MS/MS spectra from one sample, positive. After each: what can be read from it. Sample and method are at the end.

MsmsSpectrum(title=1, pepmass=563.3401, precursor_charge="1+", data=[(563.341,100,"precursor"),(443.300,2,"C22H41N3O6+•"),(417.203,2),(401.285,3),(295.092,3,"C11H13N5O5+•"),(232.119,7,"C10H18NO5+"),(225.173,2),(214.107,3,"C10H16NO4+"),(209.129,3,"C11H17N2O2+"),(183.149,2,"C10H19N2O+"),(181.134,15,"C10H17N2O+"),(140.082,6,"C6H10N3O+"),(129.102,1,"C6H13N2O+"),(116.071,3,"C5H10NO2+"),(112.087,7,"C5H10N3+"),(112.076,2,"C6H10NO+"),(96.087,1),(86.096,4,"C5H12N+"),(72.081,2,"C4H10N+"),(70.065,15,"C4H8N+"),(62.973,1),(60.056,2)])
-> C24H47N6O9+; most likely C24H46N6O9 as [M+H]+. No structure assigned. Estimated probability 0.82. tR 89 s.

MsmsSpectrum(title=2, pepmass=457.2187, precursor_charge="1+", data=[(457.219,47,"precursor"),(439.208,32,"C21H31N2O8+ (loss of H2O)"),(421.198,49,"C21H29N2O7+ (loss of 2 H2O)"),(403.187,12,"C21H27N2O6+ (loss of 3 H2O)"),(373.176,100,"C20H25N2O5+ (loss of CH8O4)"),(327.171,5,"C19H23N2O3+"),(308.113,2),(295.165,12,"C15H23N2O4+"),(260.092,14),(230.139,15,"C11H20NO4+"),(214.087,6,"C13H12NO2+"),(212.128,7,"C11H18NO3+"),(210.113,5,"C11H16NO3+"),(196.133,8,"C11H18NO2+"),(194.118,5,"C11H16NO2+"),(187.076,4),(182.081,4),(168.102,3),(165.054,3),(164.107,31,"C10H14NO+"),(138.055,5,"C7H8NO2+"),(136.076,13,"C8H10NO+"),(135.080,5,"C9H11O+"),(128.107,3),(122.060,2),(121.065,3),(108.045,3),(107.049,3),(96.044,6,"C5H6NO+"),(86.097,23,"C5H12N+"),(85.028,2),(81.034,8,"C5H5O+"),(69.034,2)])
-> C21H33N2O9+; most likely C21H32N2O9 as [M+H]+. No structure assigned. Class: Carboxylic acids and derivatives. Estimated probability 0.81. tR 91 s.

MsmsSpectrum(title=3, pepmass=374.2290, precursor_charge="1+", data=[(374.229,9,"precursor"),(356.189,3),(351.123,3),(261.144,9,"C11H21N2O5+"),(243.188,3),(231.142,2),(227.176,46,"C12H23N2O2+"),(211.105,6),(204.063,4,"C6H10N3O5+"),(199.181,53,"C11H23N2O+"),(198.168,2),(148.060,13,"C5H10NO4+"),(130.106,7),(129.102,18,"C6H13N2O+"),(86.097,100,"C5H12N+"),(85.084,3),(84.081,11,"C5H10N+"),(69.070,2)])
-> [M+H]+ of C17H31N3O6; a weak lead is Ile-Ile-Glu, CCC(C)C(N)C(=O)NC(C(=O)NC(CCC(=O)O)C(=O)O)C(C)CC or something close to it. Estimated probability 0.51. tR 92 s.
Ranked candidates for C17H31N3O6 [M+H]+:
Ile-Ile-Glu, CCC(C)C(N)C(=O)NC(C(=O)NC(CCC(=O)O)C(=O)O)C(C)CC: 0.16
Leu-Leu-Glu, CC(C)CC(N)C(=O)NC(CC(C)C)C(=O)NC(CCC(=O)O)C(=O)O: 0.10
Ile-Leu-Glu, CCC(C)C(N)C(=O)NC(CC(C)C)C(=O)NC(CCC(=O)O)C(=O)O: 0.07
Leu-Ile-Glu, CCC(C)C(NC(=O)C(N)CC(C)C)C(=O)NC(CCC(=O)O)C(=O)O: 0.05
not listed: 0.62

MsmsSpectrum(title=4, pepmass=563.3402, precursor_charge="1+", data=[(563.341,100,"precursor"),(545.250,1),(443.301,2,"C22H41N3O6+•"),(402.974,1),(401.288,7,"C18H37N6O4+"),(358.423,1),(351.203,2,"C16H31O8+"),(340.225,2),(319.162,1,"C12H23N4O6+"),(291.179,1),(288.201,2),(249.172,1,"C13H21N4O+"),(232.118,6,"C10H18NO5+"),(227.139,1,"C11H19N2O3+"),(225.172,5,"C11H21N4O+"),(214.107,2,"C10H16NO4+"),(209.129,5,"C11H17N2O2+"),(183.149,1,"C10H19N2O+"),(181.134,19,"C10H17N2O+"),(178.101,1),(165.052,1),(157.109,1,"C6H13N4O+"),(153.139,4,"C9H17N2+"),(150.835,1),(140.082,6,"C6H10N3O+"),(129.102,1,"C6H13N2O+"),(127.039,1,"C6H7O3+"),(112.087,7,"C5H10N3+"),(112.076,2,"C6H10NO+"),(91.913,1),(86.097,4,"C5H12N+"),(70.066,16,"C4H8N+"),(60.056,1)])
-> C24H47N6O9+; most likely C24H46N6O9 as [M+H]+. No structure assigned. Estimated probability 0.82. tR 94 s.

MsmsSpectrum(title=5, pepmass=374.2290, precursor_charge="1+", data=[(374.231,12,"precursor"),(351.123,2),(308.168,2),(261.145,13,"C11H21N2O5+"),(227.176,45,"C12H23N2O2+"),(199.181,50,"C11H23N2O+"),(148.061,13,"C5H10NO4+"),(130.106,6),(129.102,16,"C6H13N2O+"),(86.097,100,"C5H12N+"),(85.084,4),(84.081,11,"C5H10N+")])
-> [M+H]+ of C17H31N3O6; a weak lead is Ile-Ile-Glu, CCC(C)C(N)C(=O)NC(C(=O)NC(CCC(=O)O)C(=O)O)C(C)CC or something close to it. Estimated probability 0.51. tR 96 s.
Ranked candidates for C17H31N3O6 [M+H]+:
Ile-Ile-Glu, CCC(C)C(N)C(=O)NC(C(=O)NC(CCC(=O)O)C(=O)O)C(C)CC: 0.17
Leu-Leu-Glu, CC(C)CC(N)C(=O)NC(CC(C)C)C(=O)NC(CCC(=O)O)C(=O)O: 0.10
Ile-Leu-Glu, CCC(C)C(N)C(=O)NC(CC(C)C)C(=O)NC(CCC(=O)O)C(=O)O: 0.07
Leu-Ile-Glu, CCC(C)C(NC(=O)C(N)CC(C)C)C(=O)NC(CCC(=O)O)C(=O)O: 0.05
not listed: 0.61

MsmsSpectrum(title=6, pepmass=374.2291, precursor_charge="1+", data=[(374.230,12,"precursor"),(351.122,4),(261.145,7,"C11H21N2O5+"),(227.176,47,"C12H23N2O2+"),(199.181,56,"C11H23N2O+"),(148.061,12,"C5H10NO4+"),(130.106,6),(129.102,15,"C6H13N2O+"),(86.097,100,"C5H12N+"),(85.084,2),(84.081,8,"C5H10N+")])
-> [M+H]+ of C17H31N3O6; a weak lead is Ile-Ile-Glu, CCC(C)C(N)C(=O)NC(C(=O)NC(CCC(=O)O)C(=O)O)C(C)CC or something close to it. Estimated probability 0.51. tR 101 s.
Ranked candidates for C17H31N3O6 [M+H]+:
Ile-Ile-Glu, CCC(C)C(N)C(=O)NC(C(=O)NC(CCC(=O)O)C(=O)O)C(C)CC: 0.16
Leu-Leu-Glu, CC(C)CC(N)C(=O)NC(CC(C)C)C(=O)NC(CCC(=O)O)C(=O)O: 0.10
Ile-Leu-Glu, CCC(C)C(N)C(=O)NC(CC(C)C)C(=O)NC(CCC(=O)O)C(=O)O: 0.07
Leu-Ile-Glu, CCC(C)C(NC(=O)C(N)CC(C)C)C(=O)NC(CCC(=O)O)C(=O)O: 0.05
not listed: 0.62

MsmsSpectrum(title=7, pepmass=563.3402, precursor_charge="1+", data=[(563.341,100,"precursor"),(443.298,2),(401.288,6,"C18H37N6O4+"),(384.262,2,"C18H34N5O4+"),(310.037,1),(249.171,2),(232.118,8,"C10H18NO5+"),(225.172,2,"C11H21N4O+"),(223.156,1,"C11H19N4O+"),(214.108,3,"C10H16NO4+"),(209.129,3,"C11H17N2O2+"),(183.150,2,"C10H19N2O+"),(181.134,21,"C10H17N2O+"),(155.092,1,"C6H11N4O+"),(155.081,1,"C7H11N2O2+"),(140.082,9,"C6H10N3O+"),(129.103,1,"C6H13N2O+"),(116.071,1,"C5H10NO2+"),(112.087,8,"C5H10N3+"),(112.076,2,"C6H10NO+"),(91.911,1),(86.097,7,"C5H12N+"),(84.081,1,"C5H10N+"),(72.082,1,"C4H10N+"),(70.066,20,"C4H8N+"),(60.056,5),(52.001,1)])
-> C24H47N6O9+; most likely C24H46N6O9 as [M+H]+. No structure assigned. Estimated probability 0.83. tR 107 s.

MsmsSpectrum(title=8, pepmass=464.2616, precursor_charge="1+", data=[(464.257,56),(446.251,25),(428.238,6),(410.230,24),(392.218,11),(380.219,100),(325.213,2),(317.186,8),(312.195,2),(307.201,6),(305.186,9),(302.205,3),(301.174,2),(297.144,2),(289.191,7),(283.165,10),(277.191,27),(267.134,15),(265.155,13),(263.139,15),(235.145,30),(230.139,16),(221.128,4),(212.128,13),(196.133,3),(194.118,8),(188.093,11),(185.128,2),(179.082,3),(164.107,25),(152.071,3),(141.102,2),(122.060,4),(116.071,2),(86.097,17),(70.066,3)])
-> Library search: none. No formula scored well. Precursor loses H2O to 446.251, 3 H2O to 410.230. Low-mass fragments fit 164.107 C10H14NO+, 86.097 C5H12N+. Commonly read as 86.097 (leucine or isoleucine immonium), though other structures fit. tR 108 s.

MsmsSpectrum(title=9, pepmass=374.2290, precursor_charge="1+", data=[(374.230,15,"precursor"),(261.144,11,"C11H21N2O5+"),(227.176,49,"C12H23N2O2+"),(199.181,60,"C11H23N2O+"),(148.060,16,"C5H10NO4+"),(130.050,2),(86.097,100,"C5H12N+")])
-> [M+H]+ of C17H31N3O6; a weak lead is Ile-Leu-Glu, CCC(C)C(N)C(=O)NC(CC(C)C)C(=O)NC(CCC(=O)O)C(=O)O or something close to it. Estimated probability 0.51. tR 110 s.
Ranked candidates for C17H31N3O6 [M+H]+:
Ile-Ile-Glu, CCC(C)C(N)C(=O)NC(C(=O)NC(CCC(=O)O)C(=O)O)C(C)CC: 0.06
Leu-Leu-Glu, CC(C)CC(N)C(=O)NC(CC(C)C)C(=O)NC(CCC(=O)O)C(=O)O: 0.06
Ile-Leu-Glu, CCC(C)C(N)C(=O)NC(CC(C)C)C(=O)NC(CCC(=O)O)C(=O)O: 0.05
not listed: 0.83

MsmsSpectrum(title=10, pepmass=563.3399, precursor_charge="1+", data=[(563.341,100,"precursor"),(459.225,1),(450.263,2),(443.298,2),(419.903,1),(401.288,7,"C18H37N6O4+"),(384.261,2),(291.179,2),(232.118,9,"C10H18NO5+"),(223.157,2),(214.108,2),(213.125,2),(209.129,5,"C11H17N2O2+"),(196.097,2,"C10H14NO3+"),(181.133,19,"C10H17N2O+"),(154.944,1),(153.139,3,"C9H17N2+"),(142.087,2,"C7H12NO2+"),(140.082,6,"C6H10N3O+"),(112.087,9,"C5H10N3+"),(112.076,2,"C6H10NO+"),(110.071,2,"C5H8N3+"),(91.913,2),(86.097,6,"C5H12N+"),(84.081,1,"C5H10N+"),(82.945,2),(70.066,24,"C4H8N+"),(60.056,2)])
-> C24H47N6O9+; most likely C24H46N6O9 as [M+H]+. No structure assigned. Estimated probability 0.82. tR 111 s.

MsmsSpectrum(title=11, pepmass=302.2073, precursor_charge="1+", data=[(237.908,14),(188.072,3),(185.129,59,"C9H17N2O2+"),(157.134,100,"C8H17N2O+"),(144.043,3),(143.118,3),(142.833,3),(130.065,4),(127.108,2),(86.097,81,"C5H12N+"),(72.081,11,"C4H10N+")])
-> [M+H]+ of C14H27N3O4; a weak lead is Ala-Ile-Val, CCC(C)C(NC(=O)C(C)N)C(=O)NC(C(=O)O)C(C)C or something close to it. Estimated probability 0.58. tR 115 s.
Ranked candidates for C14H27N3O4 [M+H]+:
Ala-Ile-Val, CCC(C)C(NC(=O)C(C)N)C(=O)NC(C(=O)O)C(C)C: 0.58
Ala-Leu-Val, CC(C)CC(NC(=O)C(C)N)C(=O)NC(C(=O)O)C(C)C: 0.06
not listed: 0.36

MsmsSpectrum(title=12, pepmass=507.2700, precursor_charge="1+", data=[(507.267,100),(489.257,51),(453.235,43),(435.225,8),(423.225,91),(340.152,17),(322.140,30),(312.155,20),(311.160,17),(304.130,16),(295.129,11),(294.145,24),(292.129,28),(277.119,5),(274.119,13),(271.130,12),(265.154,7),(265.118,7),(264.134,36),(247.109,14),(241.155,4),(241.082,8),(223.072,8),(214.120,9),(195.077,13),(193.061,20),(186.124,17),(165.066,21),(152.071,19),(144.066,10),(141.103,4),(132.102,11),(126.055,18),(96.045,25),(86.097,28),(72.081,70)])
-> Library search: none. No formula scored well. Low-mass fragments fit 152.071 C8H10NO2+, 144.066 C6H10NO3+, 132.102 C6H14NO2+, 126.055 C6H8NO2+, 96.045 C5H6NO+, 86.097 C5H12N+, 72.081 C4H10N+. Commonly read as 86.097 (leucine or isoleucine immonium), though other structures fit. tR 118 s.

MsmsSpectrum(title=13, pepmass=464.2615, precursor_charge="1+", data=[(464.259,50,"precursor"),(446.250,19,"C20H36N3O8+ (loss of H2O)"),(446.194,9),(428.240,6,"C20H34N3O7+ (loss of 2 H2O)"),(428.183,13),(410.228,33),(410.177,4),(398.173,9),(392.219,12,"C20H30N3O5+ (loss of H8O4)"),(380.219,100,"C19H30N3O5+ (loss of CH8O4)"),(283.165,12,"C14H23N2O4+"),(279.134,4),(269.150,21,"C13H21N2O4+"),(265.155,11),(263.140,14),(261.124,8),(251.140,21,"C13H19N2O3+"),(249.123,27,"C13H17N2O3+"),(235.144,35,"C13H19N2O2+"),(233.128,9,"C13H17N2O2+"),(221.129,69,"C12H17N2O2+"),(214.127,4),(213.124,4,"C10H17N2O3+"),(198.113,8,"C10H16NO3+"),(188.092,34,"C8H14NO4+"),(173.092,4),(170.081,4,"C8H12NO3+"),(154.086,7,"C8H12NO2+"),(152.071,13,"C8H10NO2+"),(143.118,4,"C7H15N2O+"),(122.060,18,"C7H8NO+"),(116.071,4,"C5H10NO2+"),(96.045,4),(86.097,11,"C5H12N+"),(72.081,9,"C4H10N+"),(70.066,14,"C4H8N+")])
-> C20H38N3O9+; most likely C20H37N3O9 as [M+H]+. No structure assigned. This scan alone may not settle the call. Estimated probability 0.79. tR 119 s.

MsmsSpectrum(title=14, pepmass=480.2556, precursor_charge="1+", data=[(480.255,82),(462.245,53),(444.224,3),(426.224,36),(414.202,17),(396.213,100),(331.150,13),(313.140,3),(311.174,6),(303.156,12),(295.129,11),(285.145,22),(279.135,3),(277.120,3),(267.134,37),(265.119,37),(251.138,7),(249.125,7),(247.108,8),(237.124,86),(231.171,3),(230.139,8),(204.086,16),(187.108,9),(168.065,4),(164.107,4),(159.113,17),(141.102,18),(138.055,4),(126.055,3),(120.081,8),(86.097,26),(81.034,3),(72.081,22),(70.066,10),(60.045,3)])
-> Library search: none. No formula scored well. Precursor loses H2O to 462.245, 3 H2O to 426.224. Low-mass fragments fit 159.113 C7H15N2O2+, 141.102 C7H13N2O+, 120.081 C8H10N+, 86.097 C5H12N+, 72.081 C4H10N+, 70.066 C4H8N+. Commonly read as 86.097 (leucine or isoleucine immonium), though other structures fit. tR 123 s.

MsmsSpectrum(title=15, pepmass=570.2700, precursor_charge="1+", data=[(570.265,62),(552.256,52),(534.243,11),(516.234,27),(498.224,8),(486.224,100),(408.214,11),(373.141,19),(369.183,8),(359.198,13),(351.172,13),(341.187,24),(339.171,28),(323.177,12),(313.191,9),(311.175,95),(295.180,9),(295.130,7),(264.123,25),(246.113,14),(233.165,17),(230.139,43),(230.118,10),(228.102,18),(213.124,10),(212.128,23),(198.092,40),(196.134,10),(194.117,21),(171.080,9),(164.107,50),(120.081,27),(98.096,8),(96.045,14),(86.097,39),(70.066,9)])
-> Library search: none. No formula scored well. Low-mass fragments fit 164.107 C10H14NO+, 120.081 C8H10N+, 98.096 C6H12N+, 96.045 C5H6NO+, 86.097 C5H12N+, 70.066 C4H8N+. Commonly read as 120.081 (phenylalanine immonium), 86.097 (leucine or isoleucine immonium), though other structures fit. tR 123 s.

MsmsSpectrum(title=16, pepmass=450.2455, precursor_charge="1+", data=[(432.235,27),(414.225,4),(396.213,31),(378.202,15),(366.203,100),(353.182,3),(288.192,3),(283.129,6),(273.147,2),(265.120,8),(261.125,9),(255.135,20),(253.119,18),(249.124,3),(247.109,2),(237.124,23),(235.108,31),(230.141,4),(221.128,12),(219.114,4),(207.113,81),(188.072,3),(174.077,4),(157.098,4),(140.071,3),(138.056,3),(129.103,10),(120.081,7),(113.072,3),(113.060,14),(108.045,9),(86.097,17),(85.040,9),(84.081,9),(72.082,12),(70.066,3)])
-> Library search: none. No formula scored well. Precursor loses H2O to 432.235, 3 H2O to 396.213. Low-mass fragments fit 129.103 C6H13N2O+, 120.081 C8H10N+, 113.060 C6H9O2+, 108.045 C6H6NO+, 86.097 C5H12N+, 85.040 C3H5N2O+, 84.081 C5H10N+, 72.082 C4H10N+. Commonly read as 86.097 (leucine or isoleucine immonium), though other structures fit. tR 123 s.

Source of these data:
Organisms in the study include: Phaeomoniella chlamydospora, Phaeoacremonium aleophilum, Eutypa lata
Mass spectrometer: Q Exactive
Material: fungal culture extract
Title: Fungal Siderophores
Keywords: Wine, Fungus, Siderophore
